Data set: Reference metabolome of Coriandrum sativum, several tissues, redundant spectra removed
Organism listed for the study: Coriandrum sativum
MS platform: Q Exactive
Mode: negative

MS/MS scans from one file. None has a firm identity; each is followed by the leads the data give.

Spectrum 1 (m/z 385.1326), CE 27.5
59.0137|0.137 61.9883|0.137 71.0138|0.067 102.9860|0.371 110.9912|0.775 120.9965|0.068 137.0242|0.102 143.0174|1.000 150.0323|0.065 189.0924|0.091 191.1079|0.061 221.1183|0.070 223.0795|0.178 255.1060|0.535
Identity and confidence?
Precursor loses C6H10O5 to 223.0795. Low-mass fragments fit 71.0138 C3H3O2-, 59.0137 C2H3O2-. Formula candidates: C18H25O7S-, score 0.34.

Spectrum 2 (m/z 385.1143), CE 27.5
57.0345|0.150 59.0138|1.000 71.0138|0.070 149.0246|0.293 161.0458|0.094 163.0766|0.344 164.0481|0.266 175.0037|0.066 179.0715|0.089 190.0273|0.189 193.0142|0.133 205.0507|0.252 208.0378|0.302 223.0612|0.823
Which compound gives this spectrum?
Likely Sinapoylhexoside, COc1cc(C=CC(=O)OC2OC(CO)C(O)C(O)C2O)cc(OC)c1O or a close isomer (C17H22O10, [M-H]-).
Peak assignments: 57.0345: C3H5O-; 59.0138: C2H3O2-; 71.0138: C3H3O2-; 149.0246: C8H5O3-; 161.0458: C6H9O5-; 163.0766: C10H11O2-; 164.0481: C9H8O3-•; 179.0715: C10H11O3-; 190.0273: C10H6O4-•; 193.0142: C9H5O5-; 205.0507: C11H9O4-; 208.0378: C10H8O5-•; 223.0612: C11H11O5-

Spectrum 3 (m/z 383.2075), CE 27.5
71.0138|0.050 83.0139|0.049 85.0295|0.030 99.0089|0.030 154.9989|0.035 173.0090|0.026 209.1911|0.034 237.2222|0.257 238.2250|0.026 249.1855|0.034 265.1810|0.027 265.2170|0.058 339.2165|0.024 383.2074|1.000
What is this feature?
Ion formula probably C20H31O7-.
Peak assignments: 71.0138: C3H3O2-; 83.0139: C4H3O2-; 85.0295: C4H5O2-; 99.0089: C4H3O3-; 173.0090: C6H5O6-; 209.1911: C14H25O-; 237.2222: C16H29O-; 249.1855: C16H25O2-; 265.1810: C16H25O3-; 265.2170: C17H29O2-; 383.2074: precursor

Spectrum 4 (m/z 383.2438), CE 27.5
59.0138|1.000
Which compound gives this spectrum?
C21H35O6-; most likely C21H36O6 as [M-H]-. No structure assigned.
Peak assignments: 59.0138: C2H3O2-

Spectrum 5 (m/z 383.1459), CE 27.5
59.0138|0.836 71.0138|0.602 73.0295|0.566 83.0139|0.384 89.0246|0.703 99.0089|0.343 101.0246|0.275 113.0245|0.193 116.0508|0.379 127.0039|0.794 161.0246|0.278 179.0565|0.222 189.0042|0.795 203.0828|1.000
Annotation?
Precursor loses C6H12O6 to 203.0828. Formula candidates: C17H23N2O8-, score 0.72. Under C17H23N2O8-: fragments: 203.0828 C11H11N2O2-, 189.0042 C6H5O7-, 179.0565 C6H11O6-, 161.0246 C9H5O3-, 127.0039 C5H3O4-, 116.0508 C8H6N-, 113.0245 C5H5O3-, 101.0246 C4H5O3-, 99.0089 C4H3O3-, 89.0246 C3H5O3-, 83.0139 C4H3O2-, 73.0295 C3H5O2-, 71.0138 C3H3O2-, 59.0138 C2H3O2-.

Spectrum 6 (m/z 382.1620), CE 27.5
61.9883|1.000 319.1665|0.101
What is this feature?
Formula candidates: C17H24N3O7-, score 0.77.

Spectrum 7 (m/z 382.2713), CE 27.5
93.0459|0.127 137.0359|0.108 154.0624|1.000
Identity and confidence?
Formula candidates: C20H36N3O4-, score 0.60. Top candidate: [M-H]- of C20H37N3O4. Under C20H36N3O4-: fragment formulas: 154.0624 C6H8N3O2-, 137.0359 C6H5N2O2-, 93.0459 C5H5N2-.

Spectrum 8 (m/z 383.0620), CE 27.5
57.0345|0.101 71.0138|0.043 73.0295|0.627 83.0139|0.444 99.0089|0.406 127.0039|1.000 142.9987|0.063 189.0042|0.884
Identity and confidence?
Tentatively 2-Feruloylhydroxycitric acid, COc1cc(C=CC(=O)OC(C(=O)O)C(O)(CC(=O)O)C(=O)O)ccc1O or a related isomer (C16H16O11, [M-H]-). Class: Carboxylic acids and derivatives.
Peak assignments: 57.0345: C3H5O-; 71.0138: C3H3O2-; 73.0295: C3H5O2-; 83.0139: C4H3O2-; 99.0089: C4H3O3-; 127.0039: C5H3O4-; 142.9987: C5H3O5-; 189.0042: C6H5O7-
Structure candidates for C16H16O11 [M-H]-, most likely first: 2-Feruloylhydroxycitric acid, COc1cc(C=CC(=O)OC(C(=O)O)C(O)(CC(=O)O)C(=O)O)ccc1O (0.21); other (0.79)
